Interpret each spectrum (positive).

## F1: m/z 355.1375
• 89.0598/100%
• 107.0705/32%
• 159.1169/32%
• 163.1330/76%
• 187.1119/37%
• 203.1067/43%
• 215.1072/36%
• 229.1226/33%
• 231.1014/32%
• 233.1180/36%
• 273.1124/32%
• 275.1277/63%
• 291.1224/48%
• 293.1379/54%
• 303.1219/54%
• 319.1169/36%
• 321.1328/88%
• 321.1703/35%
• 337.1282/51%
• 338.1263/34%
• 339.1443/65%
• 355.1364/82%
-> Reads as calcium adduct ion (CaC14H28O6Na+). Estimated probability 0.67. Retention 4.9 min.

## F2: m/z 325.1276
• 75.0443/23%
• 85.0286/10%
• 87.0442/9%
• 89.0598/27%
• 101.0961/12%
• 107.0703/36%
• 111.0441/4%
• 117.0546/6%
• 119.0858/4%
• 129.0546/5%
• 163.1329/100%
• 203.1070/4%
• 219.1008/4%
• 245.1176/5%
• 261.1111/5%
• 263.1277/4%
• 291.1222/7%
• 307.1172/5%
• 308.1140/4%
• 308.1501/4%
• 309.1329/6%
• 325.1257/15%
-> Low-mass fragments fit 163.1329 C8H19O3+, 117.0546 C5H9O3+, 107.0703 C4H11O3+, 89.0598 C4H9O2+, 87.0442 C4H7O2+, 85.0286 C4H5O2+, 75.0443 C3H7O2+. Retention 4.9 min.

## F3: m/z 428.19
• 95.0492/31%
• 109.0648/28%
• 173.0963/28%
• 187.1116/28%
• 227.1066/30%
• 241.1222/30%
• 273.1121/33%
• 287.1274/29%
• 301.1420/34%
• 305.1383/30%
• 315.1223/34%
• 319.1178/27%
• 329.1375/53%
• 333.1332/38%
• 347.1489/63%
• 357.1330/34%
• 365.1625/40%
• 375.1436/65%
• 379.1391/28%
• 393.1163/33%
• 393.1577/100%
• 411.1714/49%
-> No annotation. Retention 5.0 min.

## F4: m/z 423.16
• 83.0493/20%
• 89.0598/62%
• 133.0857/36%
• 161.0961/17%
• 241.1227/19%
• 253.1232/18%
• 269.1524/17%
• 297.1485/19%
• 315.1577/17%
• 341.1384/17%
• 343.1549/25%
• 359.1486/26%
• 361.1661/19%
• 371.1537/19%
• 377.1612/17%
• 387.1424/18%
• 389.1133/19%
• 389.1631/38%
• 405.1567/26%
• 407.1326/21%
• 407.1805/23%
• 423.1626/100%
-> Low-mass fragments fit 89.0598 C4H9O2+. Retention 5.0 min.

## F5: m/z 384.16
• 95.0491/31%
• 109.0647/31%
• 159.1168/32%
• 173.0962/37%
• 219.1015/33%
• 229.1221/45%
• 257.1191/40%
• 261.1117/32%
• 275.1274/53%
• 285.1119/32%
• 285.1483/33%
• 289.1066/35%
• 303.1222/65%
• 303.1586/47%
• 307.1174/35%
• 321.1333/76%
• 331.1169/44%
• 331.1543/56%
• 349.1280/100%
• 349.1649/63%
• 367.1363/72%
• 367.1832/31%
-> Reads as calcium adduct ion (CaC13H32N2O6S+). This scan alone may not settle the call. Estimated probability 0.62. Retention 5.0 min.

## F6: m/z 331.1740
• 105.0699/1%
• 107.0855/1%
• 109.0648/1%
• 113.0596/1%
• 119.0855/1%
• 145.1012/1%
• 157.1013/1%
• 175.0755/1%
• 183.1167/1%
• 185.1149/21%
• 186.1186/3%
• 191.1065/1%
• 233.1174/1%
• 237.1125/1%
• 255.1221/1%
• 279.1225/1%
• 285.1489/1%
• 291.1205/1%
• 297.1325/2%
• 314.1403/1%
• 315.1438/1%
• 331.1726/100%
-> Low-mass fragments fit 157.1013 C12H13+, 145.1012 C11H13+, 119.0855 C9H11+, 107.0855 C8H11+, 105.0699 C8H9+. Retention 5.1 min.

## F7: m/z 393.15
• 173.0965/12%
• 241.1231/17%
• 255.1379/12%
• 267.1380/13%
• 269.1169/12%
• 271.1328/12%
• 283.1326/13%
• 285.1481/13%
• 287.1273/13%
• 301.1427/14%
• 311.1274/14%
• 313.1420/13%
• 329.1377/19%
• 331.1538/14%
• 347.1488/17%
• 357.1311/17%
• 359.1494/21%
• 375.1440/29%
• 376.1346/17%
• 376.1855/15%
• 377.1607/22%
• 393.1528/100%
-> Reads as metal adduct ion. Estimated probability 0.63. Retention 5.1 min.

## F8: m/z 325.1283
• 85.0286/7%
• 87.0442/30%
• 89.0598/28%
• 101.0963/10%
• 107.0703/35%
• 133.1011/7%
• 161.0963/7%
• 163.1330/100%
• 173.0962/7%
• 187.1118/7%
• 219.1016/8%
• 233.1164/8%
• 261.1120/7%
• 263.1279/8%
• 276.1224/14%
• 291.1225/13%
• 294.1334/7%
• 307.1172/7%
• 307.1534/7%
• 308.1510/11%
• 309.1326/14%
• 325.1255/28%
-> Low-mass fragments fit 163.1330 C8H19O3+, 133.1011 C10H13+, 107.0703 C4H11O3+, 89.0598 C4H9O2+, 87.0442 C4H7O2+, 85.0286 C4H5O2+. Retention 5.1 min.

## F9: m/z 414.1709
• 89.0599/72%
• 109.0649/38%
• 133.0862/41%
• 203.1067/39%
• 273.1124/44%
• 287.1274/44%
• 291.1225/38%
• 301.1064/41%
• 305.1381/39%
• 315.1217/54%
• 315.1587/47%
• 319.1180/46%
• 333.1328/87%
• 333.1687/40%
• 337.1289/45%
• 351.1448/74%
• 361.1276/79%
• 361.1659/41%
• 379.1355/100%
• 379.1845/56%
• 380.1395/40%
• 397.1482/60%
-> Reads as metal adduct ion. Estimated probability 0.61. Retention 5.1 min.

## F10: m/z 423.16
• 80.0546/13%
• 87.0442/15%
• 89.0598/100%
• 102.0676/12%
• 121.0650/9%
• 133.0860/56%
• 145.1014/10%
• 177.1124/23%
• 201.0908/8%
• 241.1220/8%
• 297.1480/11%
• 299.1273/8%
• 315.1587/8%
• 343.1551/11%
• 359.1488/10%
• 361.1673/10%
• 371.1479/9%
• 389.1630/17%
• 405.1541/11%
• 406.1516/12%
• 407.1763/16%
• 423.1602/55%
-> Low-mass fragments fit 145.1014 C11H13+, 89.0598 C4H9O2+, 87.0442 C4H7O2+. Retention 5.2 min.

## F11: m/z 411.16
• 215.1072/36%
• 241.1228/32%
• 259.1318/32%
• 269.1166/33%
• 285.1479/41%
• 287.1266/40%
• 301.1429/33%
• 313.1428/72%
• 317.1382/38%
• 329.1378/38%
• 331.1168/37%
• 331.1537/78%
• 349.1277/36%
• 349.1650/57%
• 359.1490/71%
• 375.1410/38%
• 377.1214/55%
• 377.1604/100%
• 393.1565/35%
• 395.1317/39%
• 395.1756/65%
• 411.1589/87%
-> Reads as metal adduct ion. Estimated probability 0.57. Retention 5.2 min.

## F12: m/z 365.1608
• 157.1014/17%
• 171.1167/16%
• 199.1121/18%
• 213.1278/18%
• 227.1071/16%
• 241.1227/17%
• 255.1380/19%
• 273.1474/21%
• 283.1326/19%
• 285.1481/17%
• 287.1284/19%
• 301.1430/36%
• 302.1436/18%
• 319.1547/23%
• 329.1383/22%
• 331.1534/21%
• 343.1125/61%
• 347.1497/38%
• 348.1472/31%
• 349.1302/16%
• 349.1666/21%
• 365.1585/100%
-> Low-mass fragments fit 157.1014 C12H13+. Retention 5.2 min.

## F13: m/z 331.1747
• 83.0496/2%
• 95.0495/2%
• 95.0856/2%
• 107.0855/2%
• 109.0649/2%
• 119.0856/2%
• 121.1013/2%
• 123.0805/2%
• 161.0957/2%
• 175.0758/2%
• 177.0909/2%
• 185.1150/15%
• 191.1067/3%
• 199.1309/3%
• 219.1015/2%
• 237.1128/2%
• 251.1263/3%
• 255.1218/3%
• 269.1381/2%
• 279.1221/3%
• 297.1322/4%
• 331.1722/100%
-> Low-mass fragments fit 121.1013 C9H13+, 119.0856 C9H11+, 107.0855 C8H11+, 95.0856 C7H11+. Retention 5.2 min.

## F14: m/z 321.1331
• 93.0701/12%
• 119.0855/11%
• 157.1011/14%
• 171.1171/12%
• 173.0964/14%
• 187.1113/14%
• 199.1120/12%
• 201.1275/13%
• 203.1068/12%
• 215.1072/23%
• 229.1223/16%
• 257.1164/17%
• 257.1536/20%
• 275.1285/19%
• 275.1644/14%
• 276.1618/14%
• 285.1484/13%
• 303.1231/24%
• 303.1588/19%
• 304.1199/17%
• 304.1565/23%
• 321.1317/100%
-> Reads as metal adduct ion. Estimated probability 0.56. Retention 5.2 min.

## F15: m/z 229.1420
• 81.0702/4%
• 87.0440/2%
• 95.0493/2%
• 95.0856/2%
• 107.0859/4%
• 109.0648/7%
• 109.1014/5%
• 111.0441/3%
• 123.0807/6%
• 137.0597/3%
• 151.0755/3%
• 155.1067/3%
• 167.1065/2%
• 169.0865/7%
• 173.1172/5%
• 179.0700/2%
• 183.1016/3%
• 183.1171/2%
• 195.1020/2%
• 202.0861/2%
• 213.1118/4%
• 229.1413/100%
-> Low-mass fragments fit 109.1014 C8H13+, 107.0859 C8H11+, 95.0856 C7H11+, 87.0440 C4H7O2+, 81.0702 C6H9+. Retention 5.2 min.

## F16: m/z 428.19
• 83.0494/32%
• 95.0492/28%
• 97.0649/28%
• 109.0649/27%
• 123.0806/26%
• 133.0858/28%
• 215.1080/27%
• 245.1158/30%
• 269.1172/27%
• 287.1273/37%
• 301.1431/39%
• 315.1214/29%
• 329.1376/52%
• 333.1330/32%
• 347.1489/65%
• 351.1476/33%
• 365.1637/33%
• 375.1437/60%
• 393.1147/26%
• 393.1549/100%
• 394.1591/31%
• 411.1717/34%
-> No confident match or formula. Retention 5.2 min.

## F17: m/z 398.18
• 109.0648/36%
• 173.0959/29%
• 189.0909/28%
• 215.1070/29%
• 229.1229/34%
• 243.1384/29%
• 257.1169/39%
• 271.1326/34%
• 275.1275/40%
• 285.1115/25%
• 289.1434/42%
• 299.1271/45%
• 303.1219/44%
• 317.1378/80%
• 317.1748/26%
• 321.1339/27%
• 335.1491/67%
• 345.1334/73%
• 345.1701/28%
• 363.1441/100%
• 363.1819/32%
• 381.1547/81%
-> Unassigned. Retention 5.2 min.

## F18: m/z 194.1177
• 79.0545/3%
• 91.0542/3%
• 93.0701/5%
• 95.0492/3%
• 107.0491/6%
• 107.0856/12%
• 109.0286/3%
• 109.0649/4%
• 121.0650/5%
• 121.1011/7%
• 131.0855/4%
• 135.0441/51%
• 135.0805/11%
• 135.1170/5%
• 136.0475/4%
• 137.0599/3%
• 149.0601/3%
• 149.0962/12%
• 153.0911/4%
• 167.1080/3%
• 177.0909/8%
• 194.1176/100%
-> Low-mass fragments fit 135.1170 C10H15+, 131.0855 C10H11+, 121.1011 C9H13+, 107.0856 C8H11+, 93.0701 C7H9+, 91.0542 C7H7+, 79.0545 C6H7+. Retention 5.2 min.

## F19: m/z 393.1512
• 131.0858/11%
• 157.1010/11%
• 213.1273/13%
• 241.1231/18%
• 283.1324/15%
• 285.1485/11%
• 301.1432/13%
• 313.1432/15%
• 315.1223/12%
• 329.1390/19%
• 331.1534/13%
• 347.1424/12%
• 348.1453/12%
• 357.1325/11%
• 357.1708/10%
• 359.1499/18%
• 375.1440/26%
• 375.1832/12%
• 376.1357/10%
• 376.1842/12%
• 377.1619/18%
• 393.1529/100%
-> Reads as metal adduct ion. Estimated probability 0.66. Retention 5.3 min.

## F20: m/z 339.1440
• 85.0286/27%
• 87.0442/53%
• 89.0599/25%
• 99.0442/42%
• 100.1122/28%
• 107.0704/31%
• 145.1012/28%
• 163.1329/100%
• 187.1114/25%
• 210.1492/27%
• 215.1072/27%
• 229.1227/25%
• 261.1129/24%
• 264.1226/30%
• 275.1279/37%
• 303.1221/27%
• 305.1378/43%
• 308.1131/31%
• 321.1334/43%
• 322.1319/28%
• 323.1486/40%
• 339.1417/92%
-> Low-mass fragments fit 163.1329 C8H19O3+, 145.1012 C11H13+, 107.0704 C4H11O3+, 100.1122 C6H14N+, 89.0599 C4H9O2+, 87.0442 C4H7O2+, 85.0286 C4H5O2+. Retention 5.3 min.

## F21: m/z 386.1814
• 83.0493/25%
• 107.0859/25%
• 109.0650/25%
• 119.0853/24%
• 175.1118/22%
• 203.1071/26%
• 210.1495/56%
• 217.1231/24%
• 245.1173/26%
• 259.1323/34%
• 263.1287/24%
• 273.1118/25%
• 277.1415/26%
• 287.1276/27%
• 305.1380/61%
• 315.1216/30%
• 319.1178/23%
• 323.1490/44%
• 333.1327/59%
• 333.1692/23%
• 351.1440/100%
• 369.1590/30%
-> Low-mass fragments fit 107.0859 C8H11+. Retention 5.3 min.

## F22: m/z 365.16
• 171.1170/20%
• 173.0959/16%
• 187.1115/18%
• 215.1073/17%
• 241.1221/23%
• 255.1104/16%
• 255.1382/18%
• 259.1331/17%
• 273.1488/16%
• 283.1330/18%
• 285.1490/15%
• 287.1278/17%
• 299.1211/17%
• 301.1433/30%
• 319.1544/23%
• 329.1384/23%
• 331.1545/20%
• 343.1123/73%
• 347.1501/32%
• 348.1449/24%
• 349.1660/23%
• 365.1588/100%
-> Low-mass fragments fit 171.1170 C13H15+. Retention 5.3 min.

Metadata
Source given for the study: environmental samples
Instrument: Q Exactive
Preparation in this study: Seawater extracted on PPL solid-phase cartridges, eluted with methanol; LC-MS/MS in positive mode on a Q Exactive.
Method: positive mode
Material: seawater dissolved organic matter
Extract: PPL solid-phase extraction
Title: Marine DOM Hawaii K-Bay Survey
